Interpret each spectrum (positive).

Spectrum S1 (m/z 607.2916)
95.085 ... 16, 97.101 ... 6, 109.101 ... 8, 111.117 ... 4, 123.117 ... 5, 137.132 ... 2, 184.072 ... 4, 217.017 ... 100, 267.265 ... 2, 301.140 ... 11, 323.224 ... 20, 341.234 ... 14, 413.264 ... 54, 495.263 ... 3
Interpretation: Low-mass fragments fit 123.117 C9H15+, 109.101 C8H13+, 97.101 C7H13+, 95.085 C7H11+. Eluted at 27.9 min.

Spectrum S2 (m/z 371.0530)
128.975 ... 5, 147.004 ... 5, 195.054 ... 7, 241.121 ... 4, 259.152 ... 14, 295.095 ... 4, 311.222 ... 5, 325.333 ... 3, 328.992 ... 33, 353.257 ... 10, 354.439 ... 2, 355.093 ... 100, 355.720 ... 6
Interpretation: Likely metal adduct ion. A better scan would help confirm this. Eluted at 23.7 min.

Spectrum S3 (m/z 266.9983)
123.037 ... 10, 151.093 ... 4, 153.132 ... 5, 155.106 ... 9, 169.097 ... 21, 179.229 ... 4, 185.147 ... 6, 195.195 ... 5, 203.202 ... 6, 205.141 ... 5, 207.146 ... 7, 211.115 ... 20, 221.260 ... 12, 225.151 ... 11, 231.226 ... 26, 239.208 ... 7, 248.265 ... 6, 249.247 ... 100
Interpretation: Likely inorganic or metal-containing ion. A better scan would help confirm this. Eluted at 32.1 min.

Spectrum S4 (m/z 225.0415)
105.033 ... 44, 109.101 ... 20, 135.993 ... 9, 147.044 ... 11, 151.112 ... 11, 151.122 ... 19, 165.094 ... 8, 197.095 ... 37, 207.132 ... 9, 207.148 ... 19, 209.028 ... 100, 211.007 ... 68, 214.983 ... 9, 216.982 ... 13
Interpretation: No confident match or formula. Eluted at 27.0 min.

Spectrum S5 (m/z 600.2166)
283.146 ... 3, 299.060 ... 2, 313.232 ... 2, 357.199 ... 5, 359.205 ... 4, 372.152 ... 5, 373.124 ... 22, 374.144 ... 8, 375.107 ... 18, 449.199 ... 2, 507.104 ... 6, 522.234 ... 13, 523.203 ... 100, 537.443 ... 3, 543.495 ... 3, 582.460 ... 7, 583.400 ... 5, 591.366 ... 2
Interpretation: Formula candidates: C27H39NO12P+ (72% of fragment height). Eluted at 29.3 min.

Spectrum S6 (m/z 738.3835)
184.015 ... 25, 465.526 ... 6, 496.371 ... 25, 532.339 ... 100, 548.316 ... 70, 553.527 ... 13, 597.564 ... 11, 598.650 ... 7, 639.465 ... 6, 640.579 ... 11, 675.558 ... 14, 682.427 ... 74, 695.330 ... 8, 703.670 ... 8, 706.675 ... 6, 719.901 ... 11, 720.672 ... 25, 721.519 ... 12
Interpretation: Likely Antioxidant TH-1790, Cc1cc(C(C)(C)C)c(O)c(C)c1Cn1c(=O)n(Cc2c(C)cc(C(C)(C)C)c(O)c2C)c(=O)n(Cc2c(C)cc(C(C)(C)C)c(O)c2C)c1=O (C42H57N3O6, [M+K]+). This ion alone may not settle the call. Eluted at 25.5 min.
Peak formulas, by exact mass: 184.015 C9H7KNO+; 496.371 C27H50N3O5+; 548.316 C37H42NO3+

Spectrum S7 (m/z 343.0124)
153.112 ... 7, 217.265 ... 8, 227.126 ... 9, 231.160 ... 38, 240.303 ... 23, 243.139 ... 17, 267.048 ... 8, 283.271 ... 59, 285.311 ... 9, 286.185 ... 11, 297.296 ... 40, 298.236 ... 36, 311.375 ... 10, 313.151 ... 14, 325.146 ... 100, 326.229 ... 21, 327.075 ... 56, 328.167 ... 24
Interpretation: Likely inorganic or metal-containing ion. A better scan would help confirm this. Eluted at 27.0 min.

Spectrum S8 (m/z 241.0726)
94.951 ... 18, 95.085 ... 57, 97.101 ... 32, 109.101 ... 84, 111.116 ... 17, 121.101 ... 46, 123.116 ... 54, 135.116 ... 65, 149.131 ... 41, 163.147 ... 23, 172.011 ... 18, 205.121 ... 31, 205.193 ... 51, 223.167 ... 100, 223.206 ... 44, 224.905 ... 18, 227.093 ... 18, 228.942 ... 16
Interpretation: Low-mass fragments fit 121.101 C9H13+, 109.101 C8H13+, 97.101 C7H13+, 95.085 C7H11+. Eluted at 27.1 min.

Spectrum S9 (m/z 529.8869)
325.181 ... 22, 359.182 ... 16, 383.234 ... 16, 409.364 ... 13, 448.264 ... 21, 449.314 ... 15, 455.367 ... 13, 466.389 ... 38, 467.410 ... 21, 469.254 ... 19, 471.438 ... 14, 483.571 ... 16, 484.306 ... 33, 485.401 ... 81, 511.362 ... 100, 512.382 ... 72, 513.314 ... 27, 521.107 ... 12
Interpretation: Likely inorganic or metal-containing ion. A better scan would help confirm this. Eluted at 29.3 min.

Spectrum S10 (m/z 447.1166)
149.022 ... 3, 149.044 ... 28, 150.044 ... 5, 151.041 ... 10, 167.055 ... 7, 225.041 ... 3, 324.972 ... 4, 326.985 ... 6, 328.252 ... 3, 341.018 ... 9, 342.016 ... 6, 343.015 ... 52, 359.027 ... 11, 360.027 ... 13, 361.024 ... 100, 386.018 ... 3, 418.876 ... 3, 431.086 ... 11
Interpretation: No confident match or formula. Eluted at 24.0 min.

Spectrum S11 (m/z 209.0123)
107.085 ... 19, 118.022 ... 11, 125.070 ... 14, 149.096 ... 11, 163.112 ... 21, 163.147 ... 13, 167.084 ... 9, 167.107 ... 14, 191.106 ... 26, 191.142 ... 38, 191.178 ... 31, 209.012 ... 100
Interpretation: Not annotated. Eluted at 22.6 min.

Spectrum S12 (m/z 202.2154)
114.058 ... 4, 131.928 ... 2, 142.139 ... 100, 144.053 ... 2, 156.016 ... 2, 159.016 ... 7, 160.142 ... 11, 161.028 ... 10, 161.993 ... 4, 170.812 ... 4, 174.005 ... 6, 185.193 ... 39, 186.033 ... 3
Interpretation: Tentative composition C12H28NO+. Much of the strong signal is not assigned to this ion. Eluted at 28.3 min.

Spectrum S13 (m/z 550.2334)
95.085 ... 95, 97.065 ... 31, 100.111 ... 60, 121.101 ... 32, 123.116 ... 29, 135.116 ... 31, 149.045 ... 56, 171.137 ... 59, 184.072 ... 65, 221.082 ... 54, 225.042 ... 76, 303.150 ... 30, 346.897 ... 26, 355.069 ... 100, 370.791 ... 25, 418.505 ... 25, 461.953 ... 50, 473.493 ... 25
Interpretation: Low-mass fragments fit 135.116 C10H15+, 123.116 C9H15+, 121.101 C9H13+, 100.111 C6H14N+, 97.065 C6H9O+, 95.085 C7H11+. Eluted at 30.2 min.

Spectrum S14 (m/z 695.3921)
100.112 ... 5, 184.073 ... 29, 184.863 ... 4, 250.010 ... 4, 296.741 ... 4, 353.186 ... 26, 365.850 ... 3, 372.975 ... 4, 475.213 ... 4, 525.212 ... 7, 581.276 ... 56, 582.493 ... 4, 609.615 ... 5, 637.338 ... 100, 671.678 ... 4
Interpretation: Low-mass fragments fit 100.112 C6H14N+. Formula candidates: C32H59N2O14+ (71% of fragment height). Eluted at 23.6 min.

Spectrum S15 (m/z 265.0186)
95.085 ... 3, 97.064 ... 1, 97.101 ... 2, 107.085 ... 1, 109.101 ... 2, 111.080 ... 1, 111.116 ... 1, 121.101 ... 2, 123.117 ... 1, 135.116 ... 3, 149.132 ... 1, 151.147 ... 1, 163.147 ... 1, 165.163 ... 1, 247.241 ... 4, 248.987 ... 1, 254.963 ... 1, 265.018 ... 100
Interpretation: No annotation. Eluted at 22.5 min.

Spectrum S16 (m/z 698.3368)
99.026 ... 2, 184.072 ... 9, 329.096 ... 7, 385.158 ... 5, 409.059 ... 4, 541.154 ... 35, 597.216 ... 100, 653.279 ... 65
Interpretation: Precursor loses C2H7N to 653.279. Formula candidates: C34H52NO14+ (79% of fragment height). Eluted at 24.1 min.

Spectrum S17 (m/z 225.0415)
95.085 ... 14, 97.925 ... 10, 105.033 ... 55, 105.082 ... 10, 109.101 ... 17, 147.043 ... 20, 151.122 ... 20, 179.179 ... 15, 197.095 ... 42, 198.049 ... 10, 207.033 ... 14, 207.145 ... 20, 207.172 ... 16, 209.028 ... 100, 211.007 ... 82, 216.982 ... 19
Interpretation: Not annotated. Eluted at 32.4 min.

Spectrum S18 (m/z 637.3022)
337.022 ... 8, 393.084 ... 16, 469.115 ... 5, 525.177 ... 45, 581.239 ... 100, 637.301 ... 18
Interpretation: Precursor loses C4H8 to 581.239. Formula candidates: C29H49O15+ (96% of fragment height); C27H50NaO15+ (100% of fragment height). The first would be C29H48O15 as [M+H]+. Under C29H49O15+: fragment formulas: 581.239 C25H41O15+, 525.177 C21H33O15+, 469.115 C17H25O15+, 393.084 C11H21O15+, 337.022 C7H13O15+. Eluted at 32.7 min.

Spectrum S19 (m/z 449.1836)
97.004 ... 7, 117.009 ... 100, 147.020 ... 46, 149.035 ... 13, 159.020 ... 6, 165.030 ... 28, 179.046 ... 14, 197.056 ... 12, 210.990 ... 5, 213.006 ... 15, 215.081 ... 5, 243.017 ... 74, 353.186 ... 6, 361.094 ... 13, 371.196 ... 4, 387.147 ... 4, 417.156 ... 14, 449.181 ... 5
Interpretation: Tentative composition C20H35O7P2+. Eluted at 23.1 min.
Peak formulas, by exact mass: 97.004 CH6O3P+; 147.020 C5H8O3P+; 149.035 C5H10O3P+; 159.020 C6H8O3P+; 165.030 C5H10O4P+; 179.046 C6H12O4P+; 210.990 C5H9O5P2+; 213.006 C5H11O5P2+; 215.081 C10H16O3P+; 243.017 C6H13O6P2+; 353.186 C19H30O4P+ (loss of CH5O3P); 361.094 C15H23O6P2+ (loss of C5H12O); 387.147 C18H29O5P2+ (loss of C2H6O2); 417.156 C19H31O6P2+ (loss of CH4O); 449.181 C20H35O7P2+ (precursor)

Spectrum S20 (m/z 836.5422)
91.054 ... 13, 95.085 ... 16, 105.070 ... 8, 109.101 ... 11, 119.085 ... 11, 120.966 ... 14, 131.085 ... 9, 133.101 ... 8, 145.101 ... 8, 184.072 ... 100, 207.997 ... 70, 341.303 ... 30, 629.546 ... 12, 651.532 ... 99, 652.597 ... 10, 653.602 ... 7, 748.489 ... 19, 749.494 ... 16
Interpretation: A weak lead: PS 40:6, C46H78NO10P, [M+H]+. A better scan would help confirm this. Eluted at 30.9 min.
Peak formulas, by exact mass: 91.054 C7H7+; 95.085 C7H11+; 105.070 C8H9+; 109.101 C8H13+; 119.085 C9H11+; 131.085 C10H11+; 133.101 C10H13+; 145.101 C11H13+; 184.072 C5H15NO4P+; 341.303 C21H41O3+; 629.546 C41H73O4+; 652.597 C44H78NO2+; 748.489 C42H71NO8P+ (loss of C4H8O2)

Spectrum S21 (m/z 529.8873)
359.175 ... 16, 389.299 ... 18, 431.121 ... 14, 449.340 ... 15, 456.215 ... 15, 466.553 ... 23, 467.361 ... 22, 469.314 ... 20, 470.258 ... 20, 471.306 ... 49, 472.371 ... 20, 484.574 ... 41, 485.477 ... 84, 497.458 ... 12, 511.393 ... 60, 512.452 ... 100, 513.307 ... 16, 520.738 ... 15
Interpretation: Likely inorganic or metal-containing ion. A better scan would help confirm this. Eluted at 24.6 min.

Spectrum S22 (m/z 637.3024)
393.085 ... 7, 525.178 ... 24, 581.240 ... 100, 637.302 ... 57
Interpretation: Precursor loses C4H8 to 581.240. Formula candidates: C29H49O15+ (100% of fragment height). The first would be C29H48O15 as [M+H]+. Under C29H49O15+: fragment formulas: 581.240 C25H41O15+, 525.178 C21H33O15+, 393.085 C11H21O15+. Eluted at 30.7 min.

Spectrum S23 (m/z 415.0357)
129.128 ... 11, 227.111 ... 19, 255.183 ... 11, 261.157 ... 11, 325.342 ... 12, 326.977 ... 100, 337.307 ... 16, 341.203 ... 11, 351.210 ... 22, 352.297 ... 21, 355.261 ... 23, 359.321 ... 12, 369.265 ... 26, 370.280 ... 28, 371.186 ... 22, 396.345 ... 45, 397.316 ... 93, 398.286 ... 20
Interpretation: Likely inorganic or metal-containing ion. A better scan would help confirm this. Eluted at 22.8 min.

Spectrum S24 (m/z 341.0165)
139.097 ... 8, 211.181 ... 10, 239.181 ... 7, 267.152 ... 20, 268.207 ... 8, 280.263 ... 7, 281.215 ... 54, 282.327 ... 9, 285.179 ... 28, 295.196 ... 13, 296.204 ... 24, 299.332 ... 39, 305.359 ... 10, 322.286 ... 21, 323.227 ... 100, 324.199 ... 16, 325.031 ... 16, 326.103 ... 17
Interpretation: Not annotated. Eluted at 25.6 min.

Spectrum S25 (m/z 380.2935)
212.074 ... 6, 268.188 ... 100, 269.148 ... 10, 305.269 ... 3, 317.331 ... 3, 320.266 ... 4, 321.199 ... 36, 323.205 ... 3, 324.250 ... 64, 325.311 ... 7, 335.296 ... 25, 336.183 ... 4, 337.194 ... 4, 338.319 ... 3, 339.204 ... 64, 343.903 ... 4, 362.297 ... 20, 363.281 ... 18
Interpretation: Composition C26H38NO+; not identified further. A better scan would help confirm this. Much of the strong signal is not assigned to this ion. Eluted at 23.3 min.

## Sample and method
Organism or sample type: Mus musculus
Instrument: LTQ Orbitrap Velos Pro
Study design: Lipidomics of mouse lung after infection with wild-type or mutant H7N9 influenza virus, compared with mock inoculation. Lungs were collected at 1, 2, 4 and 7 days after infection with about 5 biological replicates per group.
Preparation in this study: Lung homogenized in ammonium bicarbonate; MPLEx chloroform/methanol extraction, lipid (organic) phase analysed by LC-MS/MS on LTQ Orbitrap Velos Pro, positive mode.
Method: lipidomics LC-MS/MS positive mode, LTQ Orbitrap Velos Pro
Time: 2 days
Material: lung
Study: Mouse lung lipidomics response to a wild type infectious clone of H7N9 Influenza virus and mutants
